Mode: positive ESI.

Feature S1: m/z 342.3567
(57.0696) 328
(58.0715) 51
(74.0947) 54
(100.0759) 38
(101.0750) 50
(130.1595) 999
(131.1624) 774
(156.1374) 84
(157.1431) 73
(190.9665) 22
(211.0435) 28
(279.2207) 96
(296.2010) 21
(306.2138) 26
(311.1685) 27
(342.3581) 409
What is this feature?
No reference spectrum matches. No formula scored well. RT = 17.3 min

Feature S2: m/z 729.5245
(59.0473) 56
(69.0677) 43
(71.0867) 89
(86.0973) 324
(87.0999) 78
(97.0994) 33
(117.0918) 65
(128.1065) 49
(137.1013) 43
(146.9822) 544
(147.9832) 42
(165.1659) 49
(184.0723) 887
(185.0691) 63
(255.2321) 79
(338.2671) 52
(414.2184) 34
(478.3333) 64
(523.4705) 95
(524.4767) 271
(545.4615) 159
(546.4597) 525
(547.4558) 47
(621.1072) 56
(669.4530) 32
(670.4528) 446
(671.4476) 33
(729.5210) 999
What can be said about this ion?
Tentative composition C38H76NNaO8P+. Class: Glycerophospholipids. What was isolated is the M+1 isotope of that ion. Confidence 0.74. RT = 17.4 min

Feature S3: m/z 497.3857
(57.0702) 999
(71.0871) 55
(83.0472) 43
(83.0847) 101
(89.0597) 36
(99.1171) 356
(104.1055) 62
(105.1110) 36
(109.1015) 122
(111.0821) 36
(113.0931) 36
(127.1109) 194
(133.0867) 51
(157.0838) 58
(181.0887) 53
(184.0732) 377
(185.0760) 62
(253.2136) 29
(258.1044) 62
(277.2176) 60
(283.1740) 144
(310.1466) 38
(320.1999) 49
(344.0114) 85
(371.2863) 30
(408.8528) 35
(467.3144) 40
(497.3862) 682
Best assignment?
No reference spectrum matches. No formula scored well. RT = 17.2 min

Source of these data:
Mass spectrometer: 6545 Q-TOF LC/MS
Run details: run type: blank
Project: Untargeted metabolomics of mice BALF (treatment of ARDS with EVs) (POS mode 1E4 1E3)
